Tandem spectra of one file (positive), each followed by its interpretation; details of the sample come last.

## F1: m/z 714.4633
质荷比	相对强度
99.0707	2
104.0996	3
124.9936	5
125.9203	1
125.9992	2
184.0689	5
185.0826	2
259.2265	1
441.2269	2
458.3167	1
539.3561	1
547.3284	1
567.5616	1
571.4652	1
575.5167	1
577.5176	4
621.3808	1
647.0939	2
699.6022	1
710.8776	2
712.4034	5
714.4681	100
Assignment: Best ion formula, uncertain: C38H69NO9P+. Eluted at 601 s.

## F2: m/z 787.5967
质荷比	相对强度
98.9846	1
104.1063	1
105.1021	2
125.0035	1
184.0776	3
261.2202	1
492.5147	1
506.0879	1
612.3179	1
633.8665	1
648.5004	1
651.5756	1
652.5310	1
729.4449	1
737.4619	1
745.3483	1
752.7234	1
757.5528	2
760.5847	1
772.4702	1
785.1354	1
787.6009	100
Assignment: Precursor loses HCN to 760.5847. Fragments with one fitting formula: 105.1021 C4H13N2O+, 104.1063 C5H14NO+. Commonly read as 104.1063 (choline), though other structures fit. Eluted at 606 s.

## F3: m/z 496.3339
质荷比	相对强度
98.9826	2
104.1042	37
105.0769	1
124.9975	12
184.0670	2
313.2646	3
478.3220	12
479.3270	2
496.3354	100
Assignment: Composition C24H51NO7P+; not identified further. This scan alone may not settle the call. Eluted at 609 s.

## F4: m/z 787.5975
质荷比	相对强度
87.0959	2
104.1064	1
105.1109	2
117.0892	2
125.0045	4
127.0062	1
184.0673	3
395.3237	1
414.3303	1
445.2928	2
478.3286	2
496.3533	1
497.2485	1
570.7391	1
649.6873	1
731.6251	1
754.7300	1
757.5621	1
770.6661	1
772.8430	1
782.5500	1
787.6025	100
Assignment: Best ion formula, uncertain: C44H85NO8P+. What was isolated is the M+1 isotope of that ion. Eluted at 611 s.

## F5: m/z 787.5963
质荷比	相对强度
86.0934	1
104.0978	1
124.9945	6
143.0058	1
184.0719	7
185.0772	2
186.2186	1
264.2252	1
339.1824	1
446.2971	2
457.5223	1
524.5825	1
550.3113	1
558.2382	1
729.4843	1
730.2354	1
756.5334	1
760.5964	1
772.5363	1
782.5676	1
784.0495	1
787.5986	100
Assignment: Best ion formula, uncertain: C44H85NO8P+. What was isolated is the M+1 isotope of that ion. Eluted at 614 s.

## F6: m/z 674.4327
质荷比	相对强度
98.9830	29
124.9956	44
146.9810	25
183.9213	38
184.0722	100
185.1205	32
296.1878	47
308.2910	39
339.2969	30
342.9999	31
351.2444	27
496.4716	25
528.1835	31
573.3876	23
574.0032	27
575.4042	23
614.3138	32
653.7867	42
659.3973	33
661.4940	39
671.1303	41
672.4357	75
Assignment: Best ion formula, uncertain: C35H65NO9P+. Eluted at 619 s.

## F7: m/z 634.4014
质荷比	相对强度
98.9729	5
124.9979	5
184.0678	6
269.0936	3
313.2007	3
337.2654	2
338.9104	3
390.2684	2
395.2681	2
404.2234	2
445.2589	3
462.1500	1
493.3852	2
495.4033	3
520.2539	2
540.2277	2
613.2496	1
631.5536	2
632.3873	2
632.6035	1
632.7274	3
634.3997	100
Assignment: Precursor loses C2H8NO4P to 493.3852. Best ion formula, uncertain: C32H61NO9P+. Eluted at 619 s.

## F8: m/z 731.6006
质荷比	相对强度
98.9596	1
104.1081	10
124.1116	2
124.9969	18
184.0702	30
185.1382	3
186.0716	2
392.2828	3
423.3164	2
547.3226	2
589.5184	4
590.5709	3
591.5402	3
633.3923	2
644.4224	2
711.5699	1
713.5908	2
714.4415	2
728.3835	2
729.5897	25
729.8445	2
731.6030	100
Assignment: Best ion formula, uncertain: C41H84N2O6P+. This scan alone may not settle the call. Eluted at 627 s.

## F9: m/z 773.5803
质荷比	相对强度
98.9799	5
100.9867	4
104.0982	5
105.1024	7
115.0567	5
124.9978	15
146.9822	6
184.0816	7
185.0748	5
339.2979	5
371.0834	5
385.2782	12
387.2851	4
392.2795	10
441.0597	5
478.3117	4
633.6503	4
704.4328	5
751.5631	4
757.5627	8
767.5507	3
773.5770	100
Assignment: Best ion formula, uncertain: C43H83NO8P+. What was isolated is the M+1 isotope of that ion. Eluted at 629 s.

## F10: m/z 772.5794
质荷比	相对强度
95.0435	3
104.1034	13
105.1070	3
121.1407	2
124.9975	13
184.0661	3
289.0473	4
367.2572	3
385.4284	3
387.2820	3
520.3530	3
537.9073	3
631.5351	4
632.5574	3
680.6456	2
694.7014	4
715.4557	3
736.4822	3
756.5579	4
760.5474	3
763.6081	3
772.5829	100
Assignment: Best ion formula, uncertain: C43H83NO8P+. Eluted at 633 s.

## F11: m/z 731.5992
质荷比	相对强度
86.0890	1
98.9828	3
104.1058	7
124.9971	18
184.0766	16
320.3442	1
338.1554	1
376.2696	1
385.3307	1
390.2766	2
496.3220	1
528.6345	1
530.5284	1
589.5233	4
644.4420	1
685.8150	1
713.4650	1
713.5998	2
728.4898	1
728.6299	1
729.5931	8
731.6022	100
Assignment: Best ion formula, uncertain: C41H84N2O6P+. This scan alone may not settle the call. Eluted at 636 s.

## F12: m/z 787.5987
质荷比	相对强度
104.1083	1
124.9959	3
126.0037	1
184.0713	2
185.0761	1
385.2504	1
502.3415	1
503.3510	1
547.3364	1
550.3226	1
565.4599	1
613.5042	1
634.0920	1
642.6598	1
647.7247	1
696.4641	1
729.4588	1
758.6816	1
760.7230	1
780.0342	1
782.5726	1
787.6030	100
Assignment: Best ion formula, uncertain: C44H85NO8P+. What was isolated is the M+1 isotope of that ion. Eluted at 644 s.

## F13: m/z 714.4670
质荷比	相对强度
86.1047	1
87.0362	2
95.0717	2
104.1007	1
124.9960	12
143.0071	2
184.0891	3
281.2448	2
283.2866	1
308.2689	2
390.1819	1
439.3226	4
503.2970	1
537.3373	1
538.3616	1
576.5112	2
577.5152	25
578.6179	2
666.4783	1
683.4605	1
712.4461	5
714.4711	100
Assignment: Best ion formula, uncertain: C38H69NO9P+. This scan alone may not settle the call. Eluted at 645 s.

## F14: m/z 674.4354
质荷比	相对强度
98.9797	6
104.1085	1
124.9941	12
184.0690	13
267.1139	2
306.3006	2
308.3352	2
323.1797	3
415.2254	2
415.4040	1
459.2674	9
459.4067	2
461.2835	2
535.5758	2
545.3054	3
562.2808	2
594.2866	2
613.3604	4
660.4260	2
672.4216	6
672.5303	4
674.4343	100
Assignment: Best ion formula, uncertain: C35H65NO9P+. Eluted at 652 s.

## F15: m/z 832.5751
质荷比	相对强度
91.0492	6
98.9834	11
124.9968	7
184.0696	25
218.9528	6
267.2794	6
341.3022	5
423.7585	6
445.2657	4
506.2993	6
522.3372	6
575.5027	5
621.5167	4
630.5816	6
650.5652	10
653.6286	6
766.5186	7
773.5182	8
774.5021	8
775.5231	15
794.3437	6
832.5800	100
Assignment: Best ion formula, uncertain: C48H83NO8P+. Eluted at 657 s.

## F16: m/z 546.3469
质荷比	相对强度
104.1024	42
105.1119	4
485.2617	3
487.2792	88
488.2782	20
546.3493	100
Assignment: Likely the lipid LPC 18:0 (C26H54NO7P, [M+Na]+). This scan alone may not settle the call. Eluted at 658 s.

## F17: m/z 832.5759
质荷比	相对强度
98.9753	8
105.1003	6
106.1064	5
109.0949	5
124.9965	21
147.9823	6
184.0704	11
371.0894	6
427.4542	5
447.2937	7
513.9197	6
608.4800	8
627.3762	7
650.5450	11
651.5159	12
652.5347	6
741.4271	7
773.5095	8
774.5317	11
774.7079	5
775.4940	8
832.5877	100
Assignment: Best ion formula, uncertain: C48H83NO8P+. This scan alone may not settle the call. Eluted at 660 s.

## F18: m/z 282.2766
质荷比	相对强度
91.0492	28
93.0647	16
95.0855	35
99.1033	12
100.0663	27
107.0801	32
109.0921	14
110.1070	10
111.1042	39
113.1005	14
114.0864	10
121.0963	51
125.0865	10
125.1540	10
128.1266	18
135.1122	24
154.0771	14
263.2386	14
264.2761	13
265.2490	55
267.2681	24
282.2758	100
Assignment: C18H36NO+; most likely C18H35NO as [M+H]+. No structure assigned. Some main peaks are unassigned, so the spectrum may be mixed. Eluted at 662 s.

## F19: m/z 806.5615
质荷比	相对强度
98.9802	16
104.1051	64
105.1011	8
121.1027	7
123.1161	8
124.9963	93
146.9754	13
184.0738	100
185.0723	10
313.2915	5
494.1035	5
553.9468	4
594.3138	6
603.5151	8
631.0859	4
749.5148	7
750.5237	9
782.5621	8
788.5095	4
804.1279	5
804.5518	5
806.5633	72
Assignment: Best ion formula, uncertain: C46H81NO8P+. This scan alone may not settle the call. Eluted at 666 s.

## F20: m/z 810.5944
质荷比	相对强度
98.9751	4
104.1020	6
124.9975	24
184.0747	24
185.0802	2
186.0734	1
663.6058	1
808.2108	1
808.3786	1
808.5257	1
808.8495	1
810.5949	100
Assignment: Composition C46H85NO8P+; not identified further. This scan alone may not settle the call. Eluted at 668 s.

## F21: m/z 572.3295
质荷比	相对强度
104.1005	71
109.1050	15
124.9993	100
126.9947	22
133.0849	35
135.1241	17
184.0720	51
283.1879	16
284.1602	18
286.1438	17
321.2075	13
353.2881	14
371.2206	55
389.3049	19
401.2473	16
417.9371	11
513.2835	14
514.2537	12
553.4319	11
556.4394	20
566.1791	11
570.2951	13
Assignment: Best ion formula, uncertain: C29H51NO8P+. Eluted at 673 s.

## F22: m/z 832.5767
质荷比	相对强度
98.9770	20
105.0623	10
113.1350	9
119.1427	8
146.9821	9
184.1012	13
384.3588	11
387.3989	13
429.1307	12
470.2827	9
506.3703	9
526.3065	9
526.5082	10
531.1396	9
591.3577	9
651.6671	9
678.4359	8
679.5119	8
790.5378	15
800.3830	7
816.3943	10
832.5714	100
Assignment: Composition C46H84NNaO8P+; not identified further. Another ion of the same compound would help confirm this. Eluted at 675 s.

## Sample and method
Sample origin: Homo sapiens
Acquired on: micrOTOF-Q II
Dataset: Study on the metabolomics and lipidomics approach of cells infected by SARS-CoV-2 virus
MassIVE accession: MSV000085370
